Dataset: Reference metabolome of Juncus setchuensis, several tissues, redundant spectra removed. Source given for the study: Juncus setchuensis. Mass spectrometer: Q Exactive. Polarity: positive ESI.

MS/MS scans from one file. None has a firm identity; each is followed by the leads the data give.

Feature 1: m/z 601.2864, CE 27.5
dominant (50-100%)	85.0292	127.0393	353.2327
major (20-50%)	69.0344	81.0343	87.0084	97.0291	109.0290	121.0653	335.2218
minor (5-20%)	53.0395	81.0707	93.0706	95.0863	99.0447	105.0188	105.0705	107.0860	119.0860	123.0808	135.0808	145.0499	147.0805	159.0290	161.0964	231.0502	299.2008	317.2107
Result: Likely formula C29H44O13 ([M+H]+, ion C29H45O13+). Estimated probability 0.77.
Peak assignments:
- 53.0395 = C4H5+
- 69.0344 = C4H5O+
- 81.0343 = C5H5O+
- 81.0707 = C6H9+
- 85.0292 = C4H5O2+
- 87.0084 = C3H3O3+
- 93.0706 = C7H9+
- 95.0863 = C7H11+
- 97.0291 = C5H5O2+
- 99.0447 = C5H7O2+
- 105.0188 = C3H5O4+
- 105.0705 = C8H9+
- 107.0860 = C8H11+
- 109.0290 = C6H5O2+
- 119.0860 = C9H11+
- 121.0653 = C8H9O+
- 123.0808 = C8H11O+
- 127.0393 = C6H7O3+
- 135.0808 = C9H11O+
- 145.0499 = C6H9O4+
- 147.0805 = C10H11O+
- 159.0290 = C6H7O5+
- 161.0964 = C11H13O+
- 231.0502 = C9H11O7+
- 299.2008 = C20H27O2+
- 335.2218 = C20H31O4+
- 353.2327 = C20H33O5+

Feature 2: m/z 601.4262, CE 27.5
dominant (50-100%)	81.0707	91.0549	93.0706	95.0862	105.0704	107.0861	119.0859	121.1016	131.0859	133.1014	145.1014	157.1015	167.1070	221.1538	601.4194
major (20-50%)	67.0551	79.0550	109.1017	142.0780	143.0858	147.0806	159.1173	165.0914	169.1013	171.1170	183.1170	209.1329	233.1540
Result: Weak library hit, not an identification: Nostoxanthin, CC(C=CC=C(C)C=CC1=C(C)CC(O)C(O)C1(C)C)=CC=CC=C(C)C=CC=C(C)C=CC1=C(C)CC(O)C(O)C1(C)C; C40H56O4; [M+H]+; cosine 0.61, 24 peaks. Tentative formulas, best first: C40H57O4+ (87% of fragment height). Top candidate: [M+H]+ of C40H56O4. Assuming C40H57O4+: peaks explained: 233.1540 C15H21O2+, 221.1538 C14H21O2+, 209.1329 C16H17+, 183.1170 C14H15+, 171.1170 C13H15+, 169.1013 C13H13+, 167.1070 C10H15O2+, 165.0914 C10H13O2+, 159.1173 C12H15+, 157.1015 C12H13+, 147.0806 C10H11O+, 145.1014 C11H13+, 143.0858 C11H11+, 133.1014 C10H13+, 131.0859 C10H11+, 121.1016 C9H13+, 119.0859 C9H11+, 109.1017 C8H13+, 107.0861 C8H11+, 105.0704 C8H9+, 95.0862 C7H11+, 93.0706 C7H9+, 91.0549 C7H7+, 81.0707 C6H9+, 79.0550 C6H7+, 67.0551 C5H7+.

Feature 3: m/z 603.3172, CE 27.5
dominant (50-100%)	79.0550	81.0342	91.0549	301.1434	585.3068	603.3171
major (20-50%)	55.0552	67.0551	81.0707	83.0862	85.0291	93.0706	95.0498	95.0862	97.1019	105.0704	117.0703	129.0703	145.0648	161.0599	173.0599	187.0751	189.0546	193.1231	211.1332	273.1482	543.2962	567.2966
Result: Best ion formula, uncertain: C33H47O10+. Estimated probability 0.81.
Peak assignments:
- 55.0552 = C4H7+
- 67.0551 = C5H7+
- 79.0550 = C6H7+
- 81.0342 = C5H5O+
- 81.0707 = C6H9+
- 83.0862 = C6H11+
- 85.0291 = C4H5O2+
- 91.0549 = C7H7+
- 93.0706 = C7H9+
- 95.0498 = C6H7O+
- 95.0862 = C7H11+
- 97.1019 = C7H13+
- 105.0704 = C8H9+
- 117.0703 = C9H9+
- 129.0703 = C10H9+
- 145.0648 = C10H9O+
- 161.0599 = C10H9O2+
- 173.0599 = C11H9O2+
- 187.0751 = C12H11O2+
- 189.0546 = C11H9O3+
- 193.1231 = C12H17O2+
- 211.1332 = C12H19O3+
- 273.1482 = C17H21O3+
- 301.1434 = C18H21O4+
- 543.2962 = C31H43O8+
- 567.2966 = C33H43O8+
- 585.3068 = C33H45O9+
- 603.3171 = C33H47O10+ precursor
